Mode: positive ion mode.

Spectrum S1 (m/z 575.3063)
83.0860=2917 "C6H11+"
97.1015=2632 "C7H13+"
111.0806=2026 "C7H11O+"
125.0961=4817 "C8H13O+"
143.0701=1500 "C7H11O3+"
175.0963=3110 "C8H15O4+"
189.1119=4304 "C9H17O4+"
213.1118=5488 "C11H17O4+"
227.1274=10000 "C12H19O4+"
369.1900=1622 "C19H29O7+"
383.2057=1953 "C20H31O7+"
387.2006=2959 "C19H31O8+"
401.2164=2113 "C20H33O8+"
539.2836=1721 "C28H43O10+ (2 H2O lost)"
Assignment: Tentative composition C28H47O12+. Elutes at 4.6 min.

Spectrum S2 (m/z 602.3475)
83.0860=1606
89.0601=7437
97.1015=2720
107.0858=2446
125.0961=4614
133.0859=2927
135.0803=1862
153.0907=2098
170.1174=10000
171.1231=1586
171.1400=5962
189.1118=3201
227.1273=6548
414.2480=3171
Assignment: Low-mass fragments fit 135.0803 C9H11O+, 125.0961 C8H13O+, 107.0858 C8H11+, 97.1015 C7H13+, 89.0601 C4H9O2+, 83.0860 C6H11+. Elutes at 4.6 min.

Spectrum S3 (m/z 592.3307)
83.0860=1832 "C6H11+"
97.1015=2014 "C7H13+"
125.0961=3474 "C8H13O+"
175.0963=1932 "C8H15O4+"
189.1118=3794 "C9H17O4+"
213.1118=3938 "C11H17O4+"
227.1273=10000 "C12H19O4+"
228.1308=1620
383.2056=1613 "C20H31O7+"
387.2002=3357 "C19H31O8+"
401.2161=1913 "C20H33O8+"
415.2319=1575 "C21H35O8+"
539.2835=1915 "C28H43O10+ (2 H2O + NH3 lost)"
557.2938=1748 "C28H45O11+ (H2O + NH3 lost)"
Assignment: Tentative composition C28H50NO12+. Elutes at 4.6 min.

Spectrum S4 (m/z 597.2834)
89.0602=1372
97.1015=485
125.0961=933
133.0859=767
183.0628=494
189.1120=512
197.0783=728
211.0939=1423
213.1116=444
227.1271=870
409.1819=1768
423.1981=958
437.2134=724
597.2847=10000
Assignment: Low-mass fragments fit 125.0961 C8H13O+, 97.1015 C7H13+, 89.0602 C4H9O2+. Elutes at 4.6 min.

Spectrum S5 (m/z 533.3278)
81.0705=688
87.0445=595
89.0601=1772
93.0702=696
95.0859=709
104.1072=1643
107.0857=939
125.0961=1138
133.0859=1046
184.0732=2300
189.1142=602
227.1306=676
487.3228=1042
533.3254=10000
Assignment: Neutral losses: CH2O2 to 487.3228. Low-mass fragments fit 125.0961 C8H13O+, 107.0857 C8H11+, 104.1072 C5H14NO+, 95.0859 C7H11+, 93.0702 C7H9+, 89.0601 C4H9O2+, 87.0445 C4H7O2+, 81.0705 C6H9+. Elutes at 4.6 min.

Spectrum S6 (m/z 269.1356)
81.0704=1089 "C6H9+"
83.0859=457 "C6H11+"
85.0653=390 "C5H9O+"
93.0703=759 "C7H9+"
95.0859=1011 "C7H11+"
107.0857=692 "C8H11+"
109.1014=717 "C8H13+"
121.1011=432 "C9H13+"
133.1010=400
135.1168=409 "C10H15+"
149.1325=389 "C11H17+"
240.2316=1730
251.2008=535
269.1355=10000 "C12H22NaO5+ precursor"
Assignment: Tentative composition C12H22NaO5+. (p = 0.56). Elutes at 4.6 min.

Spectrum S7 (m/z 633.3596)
87.0445=2368 "C4H7O2+"
89.0602=10000 "C4H9O2+"
95.0859=1625 "C7H11+"
97.1016=2368 "C7H13+"
107.0857=1622 "C8H11+"
125.0961=3667 "C8H13O+"
133.0859=5654
177.1122=1792 "C8H17O4+"
189.1119=3523 "C9H17O4+"
227.1272=5879 "C12H19O4+"
245.1378=1831 "C12H21O5+"
333.0882=2883 "C19H13N2O4+"
334.0917=1617 "C16H16NO7+"
335.0859=2756
Assignment: Tentative composition C30H53N2O12+. This ion alone may not settle the call. (p = 0.88). Elutes at 4.6 min.

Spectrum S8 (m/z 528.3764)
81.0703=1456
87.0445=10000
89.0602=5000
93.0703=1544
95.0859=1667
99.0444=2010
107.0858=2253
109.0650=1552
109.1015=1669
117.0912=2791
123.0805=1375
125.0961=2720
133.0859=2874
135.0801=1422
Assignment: Low-mass fragments fit 125.0961 C8H13O+, 123.0805 C8H11O+, 117.0912 C6H13O2+, 109.1015 C8H13+, 109.0650 C7H9O+, 107.0858 C8H11+, 99.0444 C5H7O2+, 95.0859 C7H11+, 93.0703 C7H9+, 89.0602 C4H9O2+, 87.0445 C4H7O2+, 81.0703 C6H9+. Elutes at 4.6 min.

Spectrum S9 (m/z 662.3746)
87.0445=3140 "C4H7O2+"
89.0602=10000 "C4H9O2+"
95.0859=1901 "C7H11+"
97.1015=2620 "C7H13+"
107.0859=2419 "C8H11+"
125.0962=4912 "C8H13O+"
133.0859=5732
135.0802=1879 "C9H11O+"
163.1117=1704 "C11H15O+"
177.1122=1949 "C8H17O4+"
189.1118=4321 "C9H17O4+"
213.1151=1892 "C14H15NO+•"
227.1272=8398 "C12H19O4+"
439.2316=1721 "C23H35O8+"
Assignment: Tentative composition C32H56NO13+. This scan alone may not settle the call. (p = 0.68). Elutes at 4.6 min.

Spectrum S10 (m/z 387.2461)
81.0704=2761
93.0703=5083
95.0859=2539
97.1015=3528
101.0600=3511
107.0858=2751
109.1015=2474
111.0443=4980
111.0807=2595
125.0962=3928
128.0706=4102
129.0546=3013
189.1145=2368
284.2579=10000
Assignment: Low-mass fragments fit 129.0546 C6H9O3+, 128.0706 C6H10NO2+, 125.0962 C8H13O+, 111.0807 C7H11O+, 111.0443 C6H7O2+, 109.1015 C8H13+, 107.0858 C8H11+, 101.0600 C5H9O2+, 97.1015 C7H13+, 95.0859 C7H11+, 93.0703 C7H9+, 81.0704 C6H9+. Elutes at 4.6 min.

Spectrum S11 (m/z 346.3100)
81.0704=153
91.0546=4907 "C7H7+"
92.0579=345
95.0859=269 "C7H11+"
109.1014=199 "C8H13+"
119.0856=741 "C9H11+"
254.2474=2505 "C16H32NO+ (C7H8 lost)"
255.2507=553
256.2630=591 "C16H34NO+ (C7H6 lost)"
293.2105=206
311.2208=158
346.3099=10000 "C23H40NO+ precursor"
Assignment: Likely formula C23H40NO ([M]+, ion C23H40NO+). (p = 0.82). Elutes at 4.6 min.
Chance of each structure for C23H40NO [M]+: 25% CC(=O)CCCCCCCCCCCC[N+](C)(C)Cc1ccccc1; 75% not listed

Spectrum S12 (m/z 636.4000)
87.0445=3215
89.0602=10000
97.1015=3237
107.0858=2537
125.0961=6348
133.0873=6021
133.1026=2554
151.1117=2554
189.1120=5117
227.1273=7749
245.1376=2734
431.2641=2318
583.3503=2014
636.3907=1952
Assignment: Low-mass fragments fit 151.1117 C10H15O+, 125.0961 C8H13O+, 107.0858 C8H11+, 97.1015 C7H13+, 89.0602 C4H9O2+, 87.0445 C4H7O2+. Elutes at 4.6 min.

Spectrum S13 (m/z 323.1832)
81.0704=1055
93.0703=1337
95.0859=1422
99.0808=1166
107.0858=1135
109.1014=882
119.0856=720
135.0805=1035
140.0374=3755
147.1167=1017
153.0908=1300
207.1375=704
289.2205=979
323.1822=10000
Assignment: Low-mass fragments fit 147.1167 C11H15+, 119.0856 C9H11+, 109.1014 C8H13+, 107.0858 C8H11+, 99.0808 C6H11O+, 95.0859 C7H11+, 93.0703 C7H9+, 81.0704 C6H9+. Elutes at 4.6 min.

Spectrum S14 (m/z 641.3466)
87.0446=2705 "C4H7O2+"
89.0602=7275 "C4H9O2+"
95.0860=1241 "C7H11+"
97.1016=1503 "C7H13+"
107.0857=1248 "C8H11+"
109.1015=1115 "C8H13+"
125.0962=2197 "C8H13O+"
133.0860=4548
135.0805=1346 "C9H11O+"
177.1122=1407 "C8H17O4+"
189.1143=1199
227.1269=3223
453.2475=1602
641.3505=10000 "C31H54NaO12+ precursor"
Assignment: Tentative composition C31H54NaO12+. This ion alone may not settle the call. (p = 0.51). Elutes at 4.7 min.

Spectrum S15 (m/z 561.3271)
83.0860=5908 "C6H11+"
97.1015=6167 "C7H13+"
111.0807=3425 "C7H11O+"
125.0962=10000 "C8H13O+"
175.0963=5649 "C8H15O4+"
189.1119=9980 "C9H17O4+"
213.1119=4780 "C11H17O4+"
227.1274=8979 "C12H19O4+"
245.1377=3342 "C12H21O5+"
355.2111=4048 "C19H31O6+"
373.2215=4121 "C19H33O7+"
387.2375=2729 "C20H35O7+"
401.2162=2822 "C20H33O8+"
525.3050=3052 "C28H45O9+ (2 H2O lost)"
Assignment: Tentative composition C28H49O11+. Elutes at 4.7 min.

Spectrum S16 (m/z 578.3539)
83.0860=5010 "C6H11+"
97.1015=5366 "C7H13+"
125.0961=9062 "C8H13O+"
175.0963=5361 "C8H15O4+"
189.1119=9487 "C9H17O4+"
213.1118=4917 "C11H17O4+"
227.1274=10000 "C12H19O4+"
245.1378=3606 "C12H21O5+"
355.2110=4536 "C19H31O6+"
373.2215=5288 "C19H33O7+"
387.2372=3604 "C20H35O7+"
401.2163=3345 "C20H33O8+"
525.3050=3616 "C28H45O9+ (2 H2O + NH3 lost)"
543.3152=3748 "C28H47O10+ (H2O + NH3 lost)"
Assignment: Tentative composition C28H52NO11+. Elutes at 4.7 min.

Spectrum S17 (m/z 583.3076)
83.0860=456 "C6H11+"
89.0601=1008 "C4H9O2+"
97.1015=516 "C7H13+"
125.0961=729 "C8H13O+"
133.0859=525
183.0993=461 "C8H16NaO3+"
189.1118=464 "C9H17O4+"
197.0781=435 "C8H14NaO4+"
211.0939=847 "C9H16NaO4+"
227.1273=872 "C12H19O4+"
395.2034=1461 "C19H32NaO7+"
409.2189=748 "C20H34NaO7+"
423.1981=601 "C20H32NaO8+"
583.3080=10000 "C28H48NaO11+ precursor"
Assignment: Tentative composition C28H48NaO11+. (p = 0.57). Elutes at 4.7 min.

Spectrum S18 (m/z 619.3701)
81.0704=2556 "C6H9+"
87.0445=2797 "C4H7O2+"
89.0602=8874 "C4H9O2+"
97.1015=6198 "C7H13+"
107.0858=3545 "C8H11+"
109.1014=3007 "C8H13+"
125.0961=9671 "C8H13O+"
133.0866=4855
133.1019=3857
151.1115=2578 "C10H15O+"
189.1118=8009 "C9H17O4+"
227.1274=10000 "C12H19O4+"
245.1373=3985
415.2311=3457 "C21H35O8+"
Assignment: Tentative composition C31H55O12+. This ion alone may not settle the call. (p = 0.52). Elutes at 4.7 min.

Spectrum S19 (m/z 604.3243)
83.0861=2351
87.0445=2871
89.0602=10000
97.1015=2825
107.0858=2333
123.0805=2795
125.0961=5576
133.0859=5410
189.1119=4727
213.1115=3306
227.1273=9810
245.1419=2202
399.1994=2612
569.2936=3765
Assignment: Low-mass fragments fit 125.0961 C8H13O+, 123.0805 C8H11O+, 107.0858 C8H11+, 97.1015 C7H13+, 89.0602 C4H9O2+, 87.0445 C4H7O2+, 83.0861 C6H11+. Elutes at 4.7 min.

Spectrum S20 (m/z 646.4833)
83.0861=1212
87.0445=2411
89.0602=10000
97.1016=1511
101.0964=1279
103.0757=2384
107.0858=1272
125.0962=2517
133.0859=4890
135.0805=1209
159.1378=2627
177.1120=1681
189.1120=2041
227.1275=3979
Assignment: Low-mass fragments fit 159.1378 C9H19O2+, 135.0805 C9H11O+, 125.0962 C8H13O+, 107.0858 C8H11+, 103.0757 C5H11O2+, 101.0964 C6H13O+, 97.1016 C7H13+, 89.0602 C4H9O2+, 87.0445 C4H7O2+, 83.0861 C6H11+. Elutes at 4.7 min.

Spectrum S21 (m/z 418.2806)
81.0704=664 "C6H9+"
93.0704=752 "C7H9+"
95.0859=883 "C7H11+"
99.0444=906 "C5H7O2+"
107.0858=745 "C8H11+"
109.1014=6064 "C8H13+"
119.0854=903 "C9H11+"
125.0960=665 "C8H13O+"
155.1065=1240 "C9H15O2+"
173.1172=3284 "C9H17O3+"
229.1431=10000 "C12H21O4+"
230.1464=1442
383.2426=3804 "C21H35O6+ (H2O + NH3 lost)"
384.2468=999
Assignment: Tentative composition C21H40NO7+. Elutes at 4.7 min.

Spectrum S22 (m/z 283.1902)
81.0704=5117 "C6H9+"
93.0703=2216 "C7H9+"
95.0859=5552 "C7H11+"
99.0444=1954 "C5H7O2+"
101.0600=3972 "C5H9O2+"
107.0857=2063 "C8H11+"
111.0443=5957 "C6H7O2+"
113.0599=4116 "C6H9O2+"
129.0547=4089 "C6H9O3+"
135.1168=4297 "C10H15+"
153.1273=4302 "C10H17O+"
167.1065=2123 "C10H15O2+"
240.2317=10000
254.2473=3105
Assignment: Ion formula C16H27O4+; adduct and structure open. (p = 0.98). Elutes at 4.7 min.

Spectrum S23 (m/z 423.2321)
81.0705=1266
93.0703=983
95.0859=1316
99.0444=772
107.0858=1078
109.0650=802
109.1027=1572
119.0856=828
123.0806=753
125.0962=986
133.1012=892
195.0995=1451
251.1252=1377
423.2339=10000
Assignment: Low-mass fragments fit 125.0962 C8H13O+, 123.0806 C8H11O+, 119.0856 C9H11+, 109.0650 C7H9O+, 107.0858 C8H11+, 99.0444 C5H7O2+, 95.0859 C7H11+, 93.0703 C7H9+, 81.0705 C6H9+. Elutes at 4.7 min.

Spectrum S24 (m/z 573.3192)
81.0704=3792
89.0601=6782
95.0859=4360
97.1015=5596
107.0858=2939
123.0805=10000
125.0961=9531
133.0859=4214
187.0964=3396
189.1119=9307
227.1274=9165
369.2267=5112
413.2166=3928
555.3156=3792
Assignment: Low-mass fragments fit 125.0961 C8H13O+, 123.0805 C8H11O+, 107.0858 C8H11+, 97.1015 C7H13+, 95.0859 C7H11+, 89.0601 C4H9O2+, 81.0704 C6H9+. Formula candidates: C29H50O9P+, score 0.30. Elutes at 4.7 min.

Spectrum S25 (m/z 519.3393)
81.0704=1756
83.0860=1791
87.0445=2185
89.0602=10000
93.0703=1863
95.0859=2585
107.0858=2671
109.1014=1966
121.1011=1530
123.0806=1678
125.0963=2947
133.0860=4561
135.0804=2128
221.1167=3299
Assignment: Low-mass fragments fit 135.0804 C9H11O+, 125.0963 C8H13O+, 123.0806 C8H11O+, 121.1011 C9H13+, 109.1014 C8H13+, 107.0858 C8H11+, 95.0859 C7H11+, 93.0703 C7H9+, 89.0602 C4H9O2+, 87.0445 C4H7O2+, 83.0860 C6H11+, 81.0704 C6H9+. Elutes at 4.7 min.

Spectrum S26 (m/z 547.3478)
83.0860=1655 "C6H11+"
97.1015=6099 "C7H13+"
107.0858=1968 "C8H11+"
125.0961=9346 "C8H13O+"
143.1065=2164 "C8H15O2+"
189.1119=6855 "C9H17O4+"
217.1431=1799 "C11H21O4+"
227.1274=2242 "C12H19O4+"
245.1380=1954 "C12H21O5+"
359.2422=2207 "C19H35O6+"
369.2266=2576 "C20H33O6+"
387.2371=5083 "C20H35O7+"
388.2405=1423
547.3452=10000 "C28H51O10+ precursor"
Assignment: Likely formula C28H50O10 ([M+H]+, ion C28H51O10+). (p = 0.85). Elutes at 4.7 min.

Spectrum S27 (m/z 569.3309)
89.0602=1403 "C4H9O2+"
97.1016=1001 "C7H13+"
101.0601=1804 "C5H9O2+"
107.0858=619 "C8H11+"
125.0962=1615 "C8H13O+"
133.0859=745
181.1220=628 "C11H17O2+"
183.0995=720 "C8H16NaO3+"
189.1119=742 "C9H17O4+"
211.0939=767 "C9H16NaO4+"
227.1273=1029 "C12H19O4+"
381.2246=1726 "C19H34NaO6+"
409.2189=1816 "C20H34NaO7+"
569.3301=10000 "C28H50NaO10+ precursor"
Assignment: Tentative composition C28H50NaO10+. Elutes at 4.7 min.

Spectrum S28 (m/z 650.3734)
89.0588=4309 "C4H9O2+"
97.1002=2849
109.1001=1866
125.0961=5293 "C8H13O+"
133.0859=2732
173.1173=1874 "C9H17O3+"
189.1119=6650 "C9H17O4+"
227.1275=10000 "C12H19O4+"
397.2211=1859 "C21H33O7+"
399.2378=2048 "C21H35O7+"
415.2321=2705 "C21H35O8+"
427.2321=2715 "C22H35O8+"
445.2429=3958 "C22H37O9+"
569.3320=1898 "C30H49O10+ (CH7NO3 lost)"
Assignment: Tentative composition C31H56NO13+. Elutes at 4.7 min.

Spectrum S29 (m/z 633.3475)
89.0602=5122 "C4H9O2+"
97.1016=4089 "C7H13+"
107.0858=1838 "C8H11+"
109.1014=2683 "C8H13+"
125.0962=6514 "C8H13O+"
133.0859=2947
173.1173=1898 "C9H17O3+"
189.1119=7266 "C9H17O4+"
227.1275=10000 "C12H19O4+"
397.2210=2059 "C21H33O7+"
399.2375=1912 "C21H35O7+"
415.2323=1969 "C21H35O8+"
427.2319=2140 "C22H35O8+"
445.2422=2671 "C22H37O9+"
Assignment: Tentative composition C31H53O13+. This ion alone may not settle the call. (p = 0.86). Elutes at 4.7 min.

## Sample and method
Listed for the study as a whole: Homo sapiens, environmental samples
Mass spectrometer: Orbitrap (Q-Exactive)
Study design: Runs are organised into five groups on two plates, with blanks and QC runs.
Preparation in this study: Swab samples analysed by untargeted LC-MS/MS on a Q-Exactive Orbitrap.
Material: swab
Accession: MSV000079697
